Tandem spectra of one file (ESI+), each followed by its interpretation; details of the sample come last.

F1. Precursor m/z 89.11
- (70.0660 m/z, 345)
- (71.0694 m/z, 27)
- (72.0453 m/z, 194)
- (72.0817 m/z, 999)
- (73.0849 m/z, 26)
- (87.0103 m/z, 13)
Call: Low-mass fragments fit 72.0817 C4H10N+. No confident formula. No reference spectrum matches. Retention 10.2 min.

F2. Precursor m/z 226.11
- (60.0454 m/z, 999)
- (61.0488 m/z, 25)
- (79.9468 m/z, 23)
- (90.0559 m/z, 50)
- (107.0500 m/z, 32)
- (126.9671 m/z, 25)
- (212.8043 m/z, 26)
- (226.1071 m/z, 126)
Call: Low-mass fragments fit 60.0454 C2H6NO+. No confident formula. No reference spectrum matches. Retention 10.2 min.

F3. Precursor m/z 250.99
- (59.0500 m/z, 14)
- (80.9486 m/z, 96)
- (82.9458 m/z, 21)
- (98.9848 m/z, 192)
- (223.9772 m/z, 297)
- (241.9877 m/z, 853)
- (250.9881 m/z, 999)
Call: Reads as inorganic or metal-containing ion. Estimated probability 0.80. Retention 10.3 min.

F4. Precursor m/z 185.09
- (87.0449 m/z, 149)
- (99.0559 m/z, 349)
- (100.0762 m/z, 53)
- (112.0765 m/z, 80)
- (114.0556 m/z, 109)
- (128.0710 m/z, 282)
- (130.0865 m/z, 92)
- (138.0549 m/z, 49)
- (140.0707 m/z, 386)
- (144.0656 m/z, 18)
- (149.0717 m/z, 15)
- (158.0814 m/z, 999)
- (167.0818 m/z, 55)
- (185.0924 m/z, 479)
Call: Low-mass fragments fit 87.0449 C4H7O2+. No confident formula. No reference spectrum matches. Retention 10.4 min.

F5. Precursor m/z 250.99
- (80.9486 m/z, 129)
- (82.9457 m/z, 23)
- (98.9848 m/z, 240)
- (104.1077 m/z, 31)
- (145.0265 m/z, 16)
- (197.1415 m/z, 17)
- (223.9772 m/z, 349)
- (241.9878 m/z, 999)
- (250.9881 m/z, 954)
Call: Reads as inorganic or metal-containing ion. Estimated probability 0.80. Retention 10.4 min.

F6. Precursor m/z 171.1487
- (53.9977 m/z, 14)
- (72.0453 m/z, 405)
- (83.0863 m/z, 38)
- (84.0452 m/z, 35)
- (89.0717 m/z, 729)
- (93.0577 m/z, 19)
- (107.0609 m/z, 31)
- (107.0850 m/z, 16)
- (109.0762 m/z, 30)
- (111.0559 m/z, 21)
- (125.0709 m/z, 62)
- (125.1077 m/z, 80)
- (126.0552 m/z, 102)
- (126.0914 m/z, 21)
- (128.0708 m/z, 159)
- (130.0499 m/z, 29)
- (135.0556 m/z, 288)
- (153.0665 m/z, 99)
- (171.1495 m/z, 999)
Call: Low-mass fragments fit 125.1077 C7H13N2+, 89.0717 C3H9N2O+, 83.0863 C6H11+, 72.0453 C3H6NO+. No confident formula. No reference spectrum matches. Retention 10.4 min.

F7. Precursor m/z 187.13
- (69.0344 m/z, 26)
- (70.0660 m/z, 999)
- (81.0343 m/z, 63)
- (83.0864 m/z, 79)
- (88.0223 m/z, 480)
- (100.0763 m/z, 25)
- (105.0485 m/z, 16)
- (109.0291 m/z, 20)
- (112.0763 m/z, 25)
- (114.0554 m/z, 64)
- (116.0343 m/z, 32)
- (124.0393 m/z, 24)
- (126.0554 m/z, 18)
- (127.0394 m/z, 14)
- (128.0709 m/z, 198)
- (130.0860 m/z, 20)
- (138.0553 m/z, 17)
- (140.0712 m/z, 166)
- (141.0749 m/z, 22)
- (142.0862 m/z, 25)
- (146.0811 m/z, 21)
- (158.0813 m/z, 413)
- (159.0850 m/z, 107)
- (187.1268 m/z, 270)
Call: Low-mass fragments fit 114.0554 C5H8NO2+. No confident formula. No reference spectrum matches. Retention 10.5 min.

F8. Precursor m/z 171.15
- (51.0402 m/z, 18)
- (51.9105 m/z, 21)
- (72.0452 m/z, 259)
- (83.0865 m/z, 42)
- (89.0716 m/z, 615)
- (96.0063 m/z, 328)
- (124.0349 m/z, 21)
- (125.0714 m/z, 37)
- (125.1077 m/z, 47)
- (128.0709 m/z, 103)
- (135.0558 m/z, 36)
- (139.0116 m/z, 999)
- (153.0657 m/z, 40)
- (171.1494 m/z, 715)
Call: Low-mass fragments fit 89.0716 C3H9N2O+, 72.0452 C3H6NO+. No confident formula. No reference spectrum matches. Retention 10.6 min.

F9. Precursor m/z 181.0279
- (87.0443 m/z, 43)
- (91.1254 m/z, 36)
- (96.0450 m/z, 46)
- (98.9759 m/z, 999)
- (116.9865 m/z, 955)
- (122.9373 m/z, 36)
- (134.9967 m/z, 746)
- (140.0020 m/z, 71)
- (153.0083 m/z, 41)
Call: Reads as inorganic or metal-containing ion. Estimated probability 0.80. Retention 10.7 min.

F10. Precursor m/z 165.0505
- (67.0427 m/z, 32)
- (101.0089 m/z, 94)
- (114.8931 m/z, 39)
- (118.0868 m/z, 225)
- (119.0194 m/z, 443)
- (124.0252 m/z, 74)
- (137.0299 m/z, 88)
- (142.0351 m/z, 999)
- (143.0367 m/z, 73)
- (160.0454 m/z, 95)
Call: Reads as magnesium adduct ion (MgC6H9N2O2+). Estimated probability 0.94. Retention 10.7 min.

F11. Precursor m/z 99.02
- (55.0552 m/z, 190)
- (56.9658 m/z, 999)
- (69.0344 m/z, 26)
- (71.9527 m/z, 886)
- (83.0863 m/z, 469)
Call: No confident formula. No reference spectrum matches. Retention 10.7 min.

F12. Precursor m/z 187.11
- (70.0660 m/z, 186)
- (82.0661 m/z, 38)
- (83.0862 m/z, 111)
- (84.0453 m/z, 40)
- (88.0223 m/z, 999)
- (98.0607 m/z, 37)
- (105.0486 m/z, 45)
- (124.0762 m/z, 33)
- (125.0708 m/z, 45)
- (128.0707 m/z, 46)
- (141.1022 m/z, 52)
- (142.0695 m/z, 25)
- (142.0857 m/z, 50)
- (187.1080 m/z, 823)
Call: Low-mass fragments fit 83.0862 C6H11+, 70.0660 C4H8N+. Commonly read as 70.0660 (proline immonium), though other structures fit. No confident formula. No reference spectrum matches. Retention 10.7 min.

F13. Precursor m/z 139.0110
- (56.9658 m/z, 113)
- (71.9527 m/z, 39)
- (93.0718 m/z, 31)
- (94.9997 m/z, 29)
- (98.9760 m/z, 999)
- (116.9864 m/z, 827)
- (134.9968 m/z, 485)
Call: Reads as inorganic or metal-containing ion. Estimated probability 0.80. Retention 10.7 min.

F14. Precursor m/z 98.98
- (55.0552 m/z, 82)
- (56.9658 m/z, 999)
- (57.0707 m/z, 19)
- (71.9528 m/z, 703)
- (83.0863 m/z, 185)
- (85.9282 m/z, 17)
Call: Reads as inorganic or metal-containing ion. Estimated probability 0.80. Retention 10.8 min.

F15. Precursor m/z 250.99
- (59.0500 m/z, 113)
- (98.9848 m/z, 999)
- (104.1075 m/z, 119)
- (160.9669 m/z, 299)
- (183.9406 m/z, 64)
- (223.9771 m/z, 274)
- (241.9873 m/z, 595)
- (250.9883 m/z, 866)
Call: Reads as inorganic or metal-containing ion. Estimated probability 0.80. Retention 10.8 min.

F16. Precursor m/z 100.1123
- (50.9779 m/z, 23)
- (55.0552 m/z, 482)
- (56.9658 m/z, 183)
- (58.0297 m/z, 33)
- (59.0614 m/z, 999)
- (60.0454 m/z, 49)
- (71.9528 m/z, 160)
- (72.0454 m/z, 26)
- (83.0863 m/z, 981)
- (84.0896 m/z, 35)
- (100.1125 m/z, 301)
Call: Low-mass fragments fit 83.0863 C6H11+, 55.0552 C4H7+. No confident formula. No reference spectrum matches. Retention 10.8 min.

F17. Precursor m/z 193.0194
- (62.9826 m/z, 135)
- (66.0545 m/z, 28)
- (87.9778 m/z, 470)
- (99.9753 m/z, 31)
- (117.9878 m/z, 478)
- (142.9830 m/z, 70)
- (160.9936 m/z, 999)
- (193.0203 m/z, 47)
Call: Reads as inorganic or metal-containing ion. Estimated probability 0.80. Retention 10.8 min.

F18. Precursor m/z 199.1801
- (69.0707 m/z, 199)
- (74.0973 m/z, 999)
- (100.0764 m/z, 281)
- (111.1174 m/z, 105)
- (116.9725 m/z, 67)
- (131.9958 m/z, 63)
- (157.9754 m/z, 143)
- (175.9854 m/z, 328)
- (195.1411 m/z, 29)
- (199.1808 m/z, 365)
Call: Low-mass fragments fit 111.1174 C8H15+, 100.0764 C5H10NO+, 74.0973 C4H12N+, 69.0707 C5H9+. No confident formula. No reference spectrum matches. Retention 10.9 min.

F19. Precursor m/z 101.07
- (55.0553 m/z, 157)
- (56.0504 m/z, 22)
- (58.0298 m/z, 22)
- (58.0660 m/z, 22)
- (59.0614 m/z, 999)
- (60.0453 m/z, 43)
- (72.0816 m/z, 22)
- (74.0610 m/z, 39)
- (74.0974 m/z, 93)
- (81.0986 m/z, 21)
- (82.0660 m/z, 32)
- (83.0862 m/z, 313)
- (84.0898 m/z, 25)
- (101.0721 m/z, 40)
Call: Low-mass fragments fit 59.0614 C2H7N2+. No confident formula. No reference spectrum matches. Retention 10.9 min.

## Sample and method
Source: Mesorhizobium_sp
MS platform: Q Exactive
Preparation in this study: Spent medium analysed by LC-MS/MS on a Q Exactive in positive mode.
Sample metadata: method: Q Exactive, positive mode, LC-MS/MS; treatment: bacterial isolate incubation in plant exudates; material: spent medium; strain: URHA0056
Title: Avena isolates exudates uptake
Accession: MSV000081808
